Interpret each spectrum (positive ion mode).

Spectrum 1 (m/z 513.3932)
101.0248 7
109.1028 10
119.0887 14
133.0838 15
149.1497 6
161.1321 12 C12H17+
163.1487 11 C12H19+
175.1493 23
177.1318 6
187.1395 9
189.1640 28 C14H21+
190.1733 7
191.1799 72 C14H23+
192.1808 13
203.1799 100 C15H23+
204.1824 30
205.1953 14 C15H25+
217.1902 6
231.2122 11
249.1808 9
254.2487 7
255.2108 8 C19H27+
257.2281 10
258.1595 6
263.2048 26
393.3494 10 C29H45+ (C4H8O4 lost)
453.3709 28 C31H49O2+ (C2H4O2 lost)
454.3745 23
455.3333 7
455.3965 7
471.3861 7
510.3630 7
510.5875 9
511.3585 7
511.4126 12
513.3950 100 C33H53O4+ (precursor)
Interpretation: Ion formula C33H53O4+; adduct and structure open. A better scan would help confirm this. Elutes at 536 s.

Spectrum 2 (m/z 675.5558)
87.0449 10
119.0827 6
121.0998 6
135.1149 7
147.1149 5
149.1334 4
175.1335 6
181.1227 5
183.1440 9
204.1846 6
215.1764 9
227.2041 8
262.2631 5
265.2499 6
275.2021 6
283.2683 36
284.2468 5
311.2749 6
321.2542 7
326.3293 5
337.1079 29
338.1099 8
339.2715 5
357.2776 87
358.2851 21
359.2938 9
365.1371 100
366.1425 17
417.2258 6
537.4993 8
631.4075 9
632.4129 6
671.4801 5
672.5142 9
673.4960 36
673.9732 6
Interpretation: Tentative composition C42H75O6+. Elutes at 535 s.

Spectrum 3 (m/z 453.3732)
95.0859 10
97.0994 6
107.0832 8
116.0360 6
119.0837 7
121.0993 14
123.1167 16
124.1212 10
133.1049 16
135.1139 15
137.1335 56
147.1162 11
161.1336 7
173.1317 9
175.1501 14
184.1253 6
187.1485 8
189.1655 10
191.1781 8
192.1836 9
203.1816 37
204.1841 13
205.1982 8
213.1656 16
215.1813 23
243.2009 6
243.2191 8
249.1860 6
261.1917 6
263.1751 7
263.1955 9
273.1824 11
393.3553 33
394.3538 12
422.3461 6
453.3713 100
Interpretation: Ion formula C31H49O2+; adduct and structure open. A better scan would help confirm this. Elutes at 536 s.

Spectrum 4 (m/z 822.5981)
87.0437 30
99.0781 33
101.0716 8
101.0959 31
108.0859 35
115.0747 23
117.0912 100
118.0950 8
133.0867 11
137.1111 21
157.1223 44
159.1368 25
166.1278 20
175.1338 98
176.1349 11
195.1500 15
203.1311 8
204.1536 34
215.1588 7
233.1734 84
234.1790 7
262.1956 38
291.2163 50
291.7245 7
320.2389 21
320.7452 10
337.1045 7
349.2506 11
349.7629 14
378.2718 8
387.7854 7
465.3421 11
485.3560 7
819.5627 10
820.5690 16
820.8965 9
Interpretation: By mass alone: 157.1223 C9H17O2+, 117.0912 C6H13O2+, 101.0716 C4H9N2O+, 87.0437 C4H7O2+. Elutes at 538 s.

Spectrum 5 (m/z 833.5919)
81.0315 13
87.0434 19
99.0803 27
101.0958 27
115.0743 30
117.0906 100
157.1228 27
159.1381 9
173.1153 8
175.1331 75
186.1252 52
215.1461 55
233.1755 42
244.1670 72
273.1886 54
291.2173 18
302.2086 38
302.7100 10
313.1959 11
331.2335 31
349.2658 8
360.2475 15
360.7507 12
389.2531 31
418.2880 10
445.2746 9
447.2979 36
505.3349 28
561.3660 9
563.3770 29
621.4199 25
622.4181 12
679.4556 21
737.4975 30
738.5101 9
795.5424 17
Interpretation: By mass alone: 159.1381 C9H19O2+, 157.1228 C9H17O2+, 87.0434 C4H7O2+. Elutes at 537 s.

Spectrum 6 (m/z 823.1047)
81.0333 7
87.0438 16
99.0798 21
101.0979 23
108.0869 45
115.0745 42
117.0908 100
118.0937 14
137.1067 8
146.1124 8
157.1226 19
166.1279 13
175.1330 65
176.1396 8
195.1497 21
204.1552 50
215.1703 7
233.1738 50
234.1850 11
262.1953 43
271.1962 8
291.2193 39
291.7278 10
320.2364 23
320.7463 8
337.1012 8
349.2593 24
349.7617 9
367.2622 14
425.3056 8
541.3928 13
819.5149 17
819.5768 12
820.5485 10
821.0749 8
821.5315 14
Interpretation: By mass alone: 157.1226 C9H17O2+, 137.1067 C8H13N2+, 87.0438 C4H7O2+. Elutes at 538 s.

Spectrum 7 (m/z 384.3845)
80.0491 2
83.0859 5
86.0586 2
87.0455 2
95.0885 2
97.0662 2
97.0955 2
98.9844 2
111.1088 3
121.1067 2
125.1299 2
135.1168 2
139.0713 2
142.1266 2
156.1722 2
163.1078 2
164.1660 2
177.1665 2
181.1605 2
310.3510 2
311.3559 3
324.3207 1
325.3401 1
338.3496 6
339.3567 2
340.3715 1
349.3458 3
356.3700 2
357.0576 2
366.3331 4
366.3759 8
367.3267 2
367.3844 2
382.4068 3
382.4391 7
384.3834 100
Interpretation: Tentative composition C24H50NO2+. Elutes at 536 s.

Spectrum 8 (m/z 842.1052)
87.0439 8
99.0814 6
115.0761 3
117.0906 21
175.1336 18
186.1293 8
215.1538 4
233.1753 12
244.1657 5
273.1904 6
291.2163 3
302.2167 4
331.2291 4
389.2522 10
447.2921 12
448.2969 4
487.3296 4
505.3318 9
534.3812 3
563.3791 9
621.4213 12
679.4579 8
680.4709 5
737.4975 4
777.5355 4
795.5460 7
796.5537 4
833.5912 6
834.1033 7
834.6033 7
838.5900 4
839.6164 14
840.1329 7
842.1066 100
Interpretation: By mass alone: 115.0761 C6H11O2+, 87.0439 C4H7O2+. Elutes at 535 s.

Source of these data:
Species: Homo sapiens
MS platform: maXis
Material: feces
Data set: Danone fermentation study
Repository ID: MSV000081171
